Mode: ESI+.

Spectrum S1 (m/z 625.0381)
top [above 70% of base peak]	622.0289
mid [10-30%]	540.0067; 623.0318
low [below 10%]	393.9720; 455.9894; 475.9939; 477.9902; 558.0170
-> Reads as inorganic or metal-containing ion. This scan alone may not settle the call. (p = 0.78). tR 0.1 min.

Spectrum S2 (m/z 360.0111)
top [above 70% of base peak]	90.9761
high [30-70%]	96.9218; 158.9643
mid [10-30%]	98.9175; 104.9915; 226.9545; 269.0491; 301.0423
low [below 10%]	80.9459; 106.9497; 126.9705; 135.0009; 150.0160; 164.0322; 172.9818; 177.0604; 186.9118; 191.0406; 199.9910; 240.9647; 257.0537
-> Reads as inorganic or metal-containing ion. (p = 0.80). tR 0.2 min.

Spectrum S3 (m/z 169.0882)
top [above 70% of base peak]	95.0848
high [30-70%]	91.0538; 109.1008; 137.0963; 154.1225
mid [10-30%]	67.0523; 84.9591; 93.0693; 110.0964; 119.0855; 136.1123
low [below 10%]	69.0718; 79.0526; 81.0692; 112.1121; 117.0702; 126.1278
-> Formula: undetermined. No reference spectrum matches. tR 1.4 min.

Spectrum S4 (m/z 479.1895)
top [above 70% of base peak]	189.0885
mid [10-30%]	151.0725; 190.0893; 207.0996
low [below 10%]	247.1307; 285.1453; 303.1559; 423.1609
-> C20H27N6O8+; most likely C20H26N6O8 as [M+H]+. No structure assigned. (p = 0.73). tR 2.9 min.

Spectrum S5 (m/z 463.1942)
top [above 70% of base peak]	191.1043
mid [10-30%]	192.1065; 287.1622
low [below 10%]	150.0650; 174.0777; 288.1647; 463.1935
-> Precursor loses C6H8O6 to 287.1622. Tentatively abacavir 5'-glucuronide, Nc1nc(NC2CC2)c2ncn(C3C=CC(COC4OC(C(=O)O)C(O)C(O)C4O)C3)c2n1 or a related isomer (C20H26N6O7, [M+H]+). Likely class: Purine nucleosides. (p = 0.70). tR 3.0 min.
Ranked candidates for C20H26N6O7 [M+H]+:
  abacavir 5'-glucuronide, Nc1nc(NC2CC2)c2ncn(C3C=CC(COC4OC(C(=O)O)C(O)C(O)C4O)C3)c2n1 (70%)
  O=C(O)C1OC(Nc2nc(NC3CC3)c3ncn(C4C=CC(CO)C4)c3n2)C(O)C(O)C1O (3%)
  none of these (27%)

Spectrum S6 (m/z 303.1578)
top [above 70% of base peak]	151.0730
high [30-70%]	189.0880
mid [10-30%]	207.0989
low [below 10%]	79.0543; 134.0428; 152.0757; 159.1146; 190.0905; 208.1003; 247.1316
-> C14H19N6O2+; most likely C14H18N6O2 as [M+H]+. No structure assigned. (p = 0.79). tR 3.1 min.

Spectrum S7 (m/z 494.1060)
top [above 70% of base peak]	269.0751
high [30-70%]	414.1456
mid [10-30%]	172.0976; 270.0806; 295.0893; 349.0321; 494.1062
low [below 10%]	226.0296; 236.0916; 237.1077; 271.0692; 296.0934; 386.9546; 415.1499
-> C21H24N3O7S2+; most likely C21H23N3O7S2 as [M+H]+. No structure assigned. tR 3.3 min.

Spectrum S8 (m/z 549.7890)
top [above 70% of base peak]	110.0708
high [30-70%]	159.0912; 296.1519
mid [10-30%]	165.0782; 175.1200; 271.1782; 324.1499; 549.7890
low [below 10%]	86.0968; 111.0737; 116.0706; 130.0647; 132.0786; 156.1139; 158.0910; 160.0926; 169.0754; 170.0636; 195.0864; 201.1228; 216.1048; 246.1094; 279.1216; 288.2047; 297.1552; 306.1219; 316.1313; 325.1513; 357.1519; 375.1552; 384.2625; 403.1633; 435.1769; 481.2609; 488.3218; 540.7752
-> Fragments with one fitting formula: 159.0912 C10H11N2+, 130.0647 C9H8N+, 110.0708 C5H8N3+, 86.0968 C5H12N+. Often a marker: 159.0912 (tryptophan immonium), 110.0708 (histidine immonium); isomers are possible. Formula: undetermined. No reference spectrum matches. tR 3.7 min.

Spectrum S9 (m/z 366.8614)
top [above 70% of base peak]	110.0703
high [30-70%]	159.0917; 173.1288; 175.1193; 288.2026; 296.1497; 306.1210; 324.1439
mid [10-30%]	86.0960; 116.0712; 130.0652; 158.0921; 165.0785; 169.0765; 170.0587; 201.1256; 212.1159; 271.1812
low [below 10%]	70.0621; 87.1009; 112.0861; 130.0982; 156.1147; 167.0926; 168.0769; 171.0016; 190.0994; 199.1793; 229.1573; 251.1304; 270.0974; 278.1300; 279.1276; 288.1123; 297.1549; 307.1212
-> Fragments with one fitting formula: 159.0917 C10H11N2+, 158.0921 C6H12N3O2+, 130.0652 C9H8N+, 116.0712 C5H10NO2+, 112.0861 C5H10N3+, 86.0960 C5H12N+. Often a marker: 159.0917 (tryptophan immonium), 130.0652 (indole methylene), 86.0960 (leucine or isoleucine immonium); isomers are possible. Formula: undetermined. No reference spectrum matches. tR 3.7 min.

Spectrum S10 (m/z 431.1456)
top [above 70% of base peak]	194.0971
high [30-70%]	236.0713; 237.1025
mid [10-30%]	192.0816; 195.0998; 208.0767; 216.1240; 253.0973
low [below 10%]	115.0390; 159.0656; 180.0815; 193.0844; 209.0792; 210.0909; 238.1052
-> Tentatively NC(=O)N1c2ccccc2CC(OC2OC(C(=O)O)C(O)C(O)C2O)c2ccccc21 or a related isomer (C21H22N2O8, [M+H]+). Likely class: Benzazepines. This scan alone may not settle the call. (p = 0.59). tR 4.0 min.
Ranked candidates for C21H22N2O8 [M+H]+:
  NC(=O)N1c2ccccc2CC(OC2OC(C(=O)O)C(O)C(O)C2O)c2ccccc21 (59%)
  none of these (41%)

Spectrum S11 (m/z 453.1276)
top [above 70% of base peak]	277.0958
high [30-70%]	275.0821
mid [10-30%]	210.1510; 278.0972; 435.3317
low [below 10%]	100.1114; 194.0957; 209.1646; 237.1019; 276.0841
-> Precursor loses C6H8O6 to 277.0958. Tentatively NC(=O)N1c2ccccc2CC(OC2OC(C(=O)O)C(O)C(O)C2O)c2ccccc21 or a related isomer (C21H22N2O8, [M+Na]+). This ion alone may not settle the call. (p = 0.54). tR 4.0 min.

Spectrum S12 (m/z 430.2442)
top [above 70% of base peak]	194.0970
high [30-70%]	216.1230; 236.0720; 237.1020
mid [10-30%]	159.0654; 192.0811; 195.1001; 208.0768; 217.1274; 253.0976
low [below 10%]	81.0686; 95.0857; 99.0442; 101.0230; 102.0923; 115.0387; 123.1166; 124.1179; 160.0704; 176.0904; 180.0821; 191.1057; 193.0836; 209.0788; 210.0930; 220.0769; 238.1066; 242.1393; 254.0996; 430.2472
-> [M+H]+ of C21H35NO8, probably COC(=O)CCC(=O)OCCN1C(C)(C)CC(OC(=O)CCC(=O)OC)CC1(C)C. This scan alone may not settle the call. (p = 0.73). tR 4.0 min.
Ranked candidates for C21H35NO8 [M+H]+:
  COC(=O)CCC(=O)OCCN1C(C)(C)CC(OC(=O)CCC(=O)OC)CC1(C)C (73%)
  none of these (27%)

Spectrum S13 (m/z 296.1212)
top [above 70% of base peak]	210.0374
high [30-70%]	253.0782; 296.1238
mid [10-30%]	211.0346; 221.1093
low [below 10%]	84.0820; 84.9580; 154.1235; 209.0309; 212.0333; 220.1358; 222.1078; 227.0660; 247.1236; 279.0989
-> Formula: undetermined. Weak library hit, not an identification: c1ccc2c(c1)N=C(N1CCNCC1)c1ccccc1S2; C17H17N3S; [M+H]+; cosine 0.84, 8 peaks. tR 4.3 min.

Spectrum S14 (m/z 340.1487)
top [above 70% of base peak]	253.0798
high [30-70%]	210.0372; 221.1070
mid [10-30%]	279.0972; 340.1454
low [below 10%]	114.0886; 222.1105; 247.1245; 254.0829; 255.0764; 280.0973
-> [M+H]+ of C19H21N3OS; best candidate, uncertain: Quetiapine Hydroxy Impurity, OCCN1CCN(C2=Nc3ccccc3Sc3ccccc32)CC1. Likely class: Benzothiazepines. (p = 0.69). tR 4.4 min.
Ranked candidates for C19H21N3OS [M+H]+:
  Quetiapine Hydroxy Impurity, OCCN1CCN(C2=Nc3ccccc3Sc3ccccc32)CC1 (69%)
  [CH2-][S+]1C2=C(C=C=C2)C(N2CCN(CCO)CC2)=Nc2ccccc21 (in silico) (3%)
  none of these (28%)

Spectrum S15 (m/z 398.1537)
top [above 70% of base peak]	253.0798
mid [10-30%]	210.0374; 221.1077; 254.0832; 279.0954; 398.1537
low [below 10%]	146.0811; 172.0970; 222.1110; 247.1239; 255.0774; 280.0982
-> [M+H]+ of C21H23N3O3S, probably O=C(O)COCCN1CCN(C2=Nc3ccccc3Sc3ccccc32)CC1. Likely class: Benzothiazepines. (p = 0.74). tR 4.4 min.
Ranked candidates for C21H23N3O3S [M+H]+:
  O=C(O)COCCN1CCN(C2=Nc3ccccc3Sc3ccccc32)CC1 (74%)
  none of these (26%)

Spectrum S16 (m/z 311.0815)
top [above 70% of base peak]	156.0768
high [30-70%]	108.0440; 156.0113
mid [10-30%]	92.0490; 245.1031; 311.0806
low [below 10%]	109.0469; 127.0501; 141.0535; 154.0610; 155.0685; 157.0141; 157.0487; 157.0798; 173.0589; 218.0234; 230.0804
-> [M+H]+ of C12H14N4O4S, probably Sulfadimethoxine, COc1cc(NS(=O)(=O)c2ccc(N)cc2)nc(OC)n1. Likely class: Benzene and substituted derivatives. (p = 0.79). tR 4.4 min.
Ranked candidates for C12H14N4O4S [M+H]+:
  Sulfadimethoxine, COc1cc(NS(=O)(=O)c2ccc(N)cc2)nc(OC)n1 (79%)
  sulphamoprine, COc1cc(OC)nc(NS(=O)(=O)c2ccc(N)cc2)n1 (9%)
  Sulfadoxine, COc1ncnc(NS(=O)(=O)c2ccc(N)cc2)c1OC (5%)
  none of these (7%)

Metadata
Species: Homo sapiens
Instrument: maXis
Study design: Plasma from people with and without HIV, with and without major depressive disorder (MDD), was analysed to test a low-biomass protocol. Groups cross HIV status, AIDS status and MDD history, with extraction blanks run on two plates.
Material: blood plasma
Mdd onset: Before HIV
Clinical group: HIV+, Current MDD
Data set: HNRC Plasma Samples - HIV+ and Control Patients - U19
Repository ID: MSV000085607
